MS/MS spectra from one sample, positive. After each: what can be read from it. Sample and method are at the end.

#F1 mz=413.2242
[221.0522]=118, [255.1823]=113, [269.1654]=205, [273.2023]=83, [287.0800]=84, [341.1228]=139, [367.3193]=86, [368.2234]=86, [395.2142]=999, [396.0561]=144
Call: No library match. No formula scored well. Mass differences fit H2O to 395.2142. tR 7.9 min.

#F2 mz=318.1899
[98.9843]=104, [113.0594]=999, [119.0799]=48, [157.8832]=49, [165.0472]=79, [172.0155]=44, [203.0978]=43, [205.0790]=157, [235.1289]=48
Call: Tentative composition C15H28NO6+. This scan alone may not settle the call. (p = 0.69). tR 7.4 min.
Fragment ions: 113.0594: C6H9O2+

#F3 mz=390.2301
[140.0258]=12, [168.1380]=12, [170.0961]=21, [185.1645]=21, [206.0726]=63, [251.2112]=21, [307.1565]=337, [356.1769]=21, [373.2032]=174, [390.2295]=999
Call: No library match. Formula candidates: C22H33ClN3O+ 0.35. Mass differences fit NH3 to 373.2032. Low-mass fragments fit 170.0961 C12H12N+. tR 6.9 min.

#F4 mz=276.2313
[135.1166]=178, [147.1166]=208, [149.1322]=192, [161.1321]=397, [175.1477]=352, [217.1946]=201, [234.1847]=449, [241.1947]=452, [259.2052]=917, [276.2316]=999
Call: Tentatively the lipid FA 18:4 amide (C18H29NO, [M+H]+). (p = 0.52). tR 7.5 min.
Fragment ions: 276.2316: precursor | 259.2052: C18H27O+ | 241.1947: C18H25+ | 234.1847: C15H24NO+ | 217.1946: C16H25+ | 175.1477: C13H19+ | 161.1321: C12H17+ | 149.1322: C11H17+ | 147.1166: C11H15+ | 135.1166: C10H15+

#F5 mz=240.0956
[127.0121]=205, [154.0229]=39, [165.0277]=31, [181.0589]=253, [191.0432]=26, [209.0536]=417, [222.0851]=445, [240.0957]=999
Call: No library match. No formula scored well. Mass differences fit H2O to 222.0851, CH5N to 209.0536. tR 8.4 min.

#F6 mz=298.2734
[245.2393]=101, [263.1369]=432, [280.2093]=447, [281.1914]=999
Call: Tentative composition C18H36NO2+. Much of the strong signal is not assigned to this ion. tR 9.0 min.

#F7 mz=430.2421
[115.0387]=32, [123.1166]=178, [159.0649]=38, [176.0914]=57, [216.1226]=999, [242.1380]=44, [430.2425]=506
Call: Tentatively COC(=O)CCC(=O)OCCN1C(C)(C)CC(OC(=O)CCC(=O)OC)CC1(C)C (C21H35NO8, [M+H]+). Class: Carboxylic acids and derivatives. (p = 0.69). tR 8.0 min.
Fragment ions: 430.2425: precursor | 242.1380: C12H20NO4+ | 216.1226: C10H18NO4+ | 176.0914: C7H14NO4+ | 123.1166: C9H15+
Ranked candidates for C21H35NO8 [M+H]+: COC(=O)CCC(=O)OCCN1C(C)(C)CC(OC(=O)CCC(=O)OC)CC1(C)C, p=69% | CC1(C)CC(OC(=O)CCCC(=O)O)CC(C)(C)N1CCOC(=O)CCCC(=O)O (in silico), p=3% | something else, p=28%

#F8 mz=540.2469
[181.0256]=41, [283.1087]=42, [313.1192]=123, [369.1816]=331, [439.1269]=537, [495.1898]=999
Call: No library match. Formula candidates: C23H44NO9P2+ 0.33. Mass differences fit C2H7N to 495.1898. tR 9.1 min.

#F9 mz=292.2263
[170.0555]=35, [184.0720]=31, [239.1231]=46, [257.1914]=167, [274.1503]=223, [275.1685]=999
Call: The ion is C18H30NO2+. This scan alone may not settle the call. Much of the strong signal is not assigned to this ion. tR 8.2 min.

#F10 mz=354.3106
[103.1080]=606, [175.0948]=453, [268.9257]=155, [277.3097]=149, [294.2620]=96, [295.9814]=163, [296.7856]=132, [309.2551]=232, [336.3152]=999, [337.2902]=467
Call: Likely siloxane background ion. This scan alone may not settle the call. (p = 0.93). tR 8.8 min.

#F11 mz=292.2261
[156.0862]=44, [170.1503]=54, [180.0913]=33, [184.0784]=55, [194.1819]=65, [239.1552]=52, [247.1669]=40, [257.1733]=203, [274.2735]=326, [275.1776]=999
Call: Tentative composition C18H30NO2+. Much of the strong signal is not assigned to this ion. tR 7.2 min.

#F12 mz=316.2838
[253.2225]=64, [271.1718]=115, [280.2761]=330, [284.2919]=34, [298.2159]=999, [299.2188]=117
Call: The ion is C18H38NO3+. This scan alone may not settle the call. Much of the strong signal is not assigned to this ion. tR 8.9 min.

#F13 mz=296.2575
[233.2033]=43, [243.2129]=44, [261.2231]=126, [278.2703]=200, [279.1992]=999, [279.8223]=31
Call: The ion is C18H34NO2+. This scan alone may not settle the call. Much of the strong signal is not assigned to this ion. tR 7.8 min.

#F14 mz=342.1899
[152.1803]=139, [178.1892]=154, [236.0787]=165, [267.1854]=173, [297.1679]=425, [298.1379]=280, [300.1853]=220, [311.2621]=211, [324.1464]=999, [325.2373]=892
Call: Tentative composition C17H28NO6+. This scan alone may not settle the call. tR 7.1 min.

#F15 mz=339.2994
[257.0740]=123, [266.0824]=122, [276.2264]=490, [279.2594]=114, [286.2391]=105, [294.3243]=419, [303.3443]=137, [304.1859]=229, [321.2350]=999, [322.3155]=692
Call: Tentative composition C20H39N2O2+. This scan alone may not settle the call. Much of the strong signal is not assigned to this ion. tR 8.6 min.

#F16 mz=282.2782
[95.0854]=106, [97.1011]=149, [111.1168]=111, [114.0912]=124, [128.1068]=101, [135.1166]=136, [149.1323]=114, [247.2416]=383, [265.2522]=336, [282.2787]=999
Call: Tentatively the lipid FA 18:1 amide (C18H35NO, [M+H]+). (p = 0.53). tR 8.5 min.
Fragment ions: 282.2787: precursor | 265.2522: C18H33O+ | 247.2416: C18H31+ | 149.1323: C11H17+ | 135.1166: C10H15+ | 128.1068: C7H14NO+ | 114.0912: C6H12NO+ | 111.1168: C8H15+ | 97.1011: C7H13+ | 95.0854: C7H11+

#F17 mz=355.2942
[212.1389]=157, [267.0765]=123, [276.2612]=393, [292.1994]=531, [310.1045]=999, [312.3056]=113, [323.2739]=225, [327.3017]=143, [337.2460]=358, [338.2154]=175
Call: Tentative composition C20H39N2O3+. This scan alone may not settle the call. Much of the strong signal is not assigned to this ion. tR 8.2 min.

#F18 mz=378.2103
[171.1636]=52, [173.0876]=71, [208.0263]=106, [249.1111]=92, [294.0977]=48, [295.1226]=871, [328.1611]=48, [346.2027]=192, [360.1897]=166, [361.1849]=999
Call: Tentative composition C21H31ClN3O+. The selected precursor is its M+2 isotope peak. tR 7.0 min.

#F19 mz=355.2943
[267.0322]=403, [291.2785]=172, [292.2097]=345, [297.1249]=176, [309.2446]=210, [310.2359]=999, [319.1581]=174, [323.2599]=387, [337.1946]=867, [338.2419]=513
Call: Tentative composition C20H39N2O3+. tR 7.1 min.

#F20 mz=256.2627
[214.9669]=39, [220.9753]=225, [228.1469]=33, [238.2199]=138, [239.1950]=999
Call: Tentative composition C16H34NO+. Much of the strong signal is not assigned to this ion. tR 9.3 min.

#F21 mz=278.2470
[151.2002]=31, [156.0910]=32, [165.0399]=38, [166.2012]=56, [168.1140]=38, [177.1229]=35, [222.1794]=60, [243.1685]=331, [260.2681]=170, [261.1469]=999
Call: The ion is C18H32NO+. This scan alone may not settle the call. Much of the strong signal is not assigned to this ion. tR 8.6 min.

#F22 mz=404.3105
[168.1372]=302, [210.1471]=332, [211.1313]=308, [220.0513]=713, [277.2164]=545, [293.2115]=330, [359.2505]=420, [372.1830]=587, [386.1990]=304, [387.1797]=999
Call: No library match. No formula scored well. tR 7.1 min.

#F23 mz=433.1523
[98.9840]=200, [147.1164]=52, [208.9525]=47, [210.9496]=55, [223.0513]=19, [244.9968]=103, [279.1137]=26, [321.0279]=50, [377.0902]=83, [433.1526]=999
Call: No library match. No formula scored well. Mass differences fit C4H8 to 377.0902. Low-mass fragments fit 147.1164 C11H15+. tR 7.6 min.

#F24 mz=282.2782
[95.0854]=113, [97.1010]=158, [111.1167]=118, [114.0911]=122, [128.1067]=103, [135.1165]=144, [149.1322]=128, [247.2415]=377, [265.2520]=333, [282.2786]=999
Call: Tentatively the lipid FA 18:1 amide (C18H35NO, [M+H]+). (p = 0.53). tR 7.4 min.
Fragment ions: 282.2786: precursor | 265.2520: C18H33O+ | 247.2415: C18H31+ | 149.1322: C11H17+ | 135.1165: C10H15+ | 128.1067: C7H14NO+ | 114.0911: C6H12NO+ | 111.1167: C8H15+ | 97.1010: C7H13+ | 95.0854: C7H11+

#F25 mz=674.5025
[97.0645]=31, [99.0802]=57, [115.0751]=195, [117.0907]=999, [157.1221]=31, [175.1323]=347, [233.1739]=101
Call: Likely PPG (11), CC(O)COC(C)COC(C)COC(C)COC(C)COC(C)COC(C)COC(C)COC(C)COC(C)COC(C)CO (C33H68O12, [M+NH4]+). Class: Organooxygen compounds. (p = 0.71). tR 9.2 min.
Fragment ions: 233.1739: C12H25O4+ | 175.1323: C9H19O3+ | 117.0907: C6H13O2+ | 115.0751: C6H11O2+ | 99.0802: C6H11O+
Ranked candidates for C33H68O12 [M+NH4]+: PPG (11), CC(O)COC(C)COC(C)COC(C)COC(C)COC(C)COC(C)COC(C)COC(C)COC(C)COC(C)CO, p=71% | something else, p=29%

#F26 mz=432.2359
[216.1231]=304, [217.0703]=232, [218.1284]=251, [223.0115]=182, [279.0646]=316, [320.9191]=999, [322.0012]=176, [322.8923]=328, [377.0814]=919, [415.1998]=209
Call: Tentative composition C24H34NO6+. This scan alone may not settle the call. Much of the strong signal is not assigned to this ion. tR 8.2 min.

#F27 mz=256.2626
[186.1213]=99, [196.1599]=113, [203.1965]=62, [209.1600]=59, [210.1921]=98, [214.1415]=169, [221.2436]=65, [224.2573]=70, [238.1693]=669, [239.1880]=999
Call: Tentative composition C16H34NO+. Much of the strong signal is not assigned to this ion. tR 7.7 min.

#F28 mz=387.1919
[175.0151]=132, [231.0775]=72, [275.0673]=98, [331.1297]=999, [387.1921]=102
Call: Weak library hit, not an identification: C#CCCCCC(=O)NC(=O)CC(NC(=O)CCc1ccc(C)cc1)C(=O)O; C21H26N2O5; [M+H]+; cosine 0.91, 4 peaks. Formula candidates: C19H32O6P+ 0.43. Mass differences fit C4H8 to 331.1297. tR 9.1 min.

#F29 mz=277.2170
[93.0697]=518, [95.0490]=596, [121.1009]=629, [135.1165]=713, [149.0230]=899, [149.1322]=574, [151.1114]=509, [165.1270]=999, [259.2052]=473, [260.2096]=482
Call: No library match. No formula scored well. Low-mass fragments fit 165.1270 C11H17O+, 151.1114 C10H15O+, 149.1322 C11H17+, 135.1165 C10H15+, 121.1009 C9H13+, 95.0490 C6H7O+, 93.0697 C7H9+. tR 7.3 min.

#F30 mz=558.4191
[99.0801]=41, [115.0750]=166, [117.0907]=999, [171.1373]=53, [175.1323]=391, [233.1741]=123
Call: Tentatively PPG (9), CC(O)COC(C)COC(C)COC(C)COC(C)COC(C)COC(C)COC(C)COC(C)CO (C27H56O10, [M+NH4]+). Class: Organooxygen compounds. (p = 0.67). tR 7.4 min.
Fragment ions: 233.1741: C12H25O4+ | 175.1323: C9H19O3+ | 171.1373: C10H19O2+ | 117.0907: C6H13O2+ | 115.0750: C6H11O2+ | 99.0801: C6H11O+
Ranked candidates for C27H56O10 [M+NH4]+: PPG (9), CC(O)COC(C)COC(C)COC(C)COC(C)COC(C)COC(C)COC(C)COC(C)CO, p=67% | something else, p=33%

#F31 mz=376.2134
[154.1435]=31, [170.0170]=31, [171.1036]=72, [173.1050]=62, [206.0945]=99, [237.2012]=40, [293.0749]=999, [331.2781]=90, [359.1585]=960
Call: Tentative composition C21H31ClN3O+. This scan alone may not settle the call. Much of the strong signal is not assigned to this ion. tR 7.0 min.

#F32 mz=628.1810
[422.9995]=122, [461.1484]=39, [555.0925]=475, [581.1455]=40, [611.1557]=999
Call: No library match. Formula candidates: C25H35NNaO16+ 0.30; C20H39NO19P+ 0.10. Mass differences fit NH3 to 611.1557. tR 8.1 min.

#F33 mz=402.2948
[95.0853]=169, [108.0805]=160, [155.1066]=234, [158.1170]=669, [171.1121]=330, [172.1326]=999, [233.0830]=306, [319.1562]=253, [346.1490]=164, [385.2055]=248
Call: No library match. No formula scored well. Low-mass fragments fit 155.1066 C9H15O2+, 108.0805 C7H10N+, 95.0853 C7H11+. tR 6.9 min.

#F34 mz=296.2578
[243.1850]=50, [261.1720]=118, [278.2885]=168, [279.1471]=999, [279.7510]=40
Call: Tentative composition C18H34NO2+. Much of the strong signal is not assigned to this ion. tR 9.0 min.

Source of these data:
Organism: Mus musculus
Mass spectrometer: LTQ Orbitrap Velos
Sample metadata: material: brain cortex; time: 2 days; strain: C57BL/6J; extract: MPLEx chloroform/methanol, lipid phase; method: LC-MS/MS lipidomics, positive mode, C18 150 mm; treatment: wild-type West Nile virus
Project: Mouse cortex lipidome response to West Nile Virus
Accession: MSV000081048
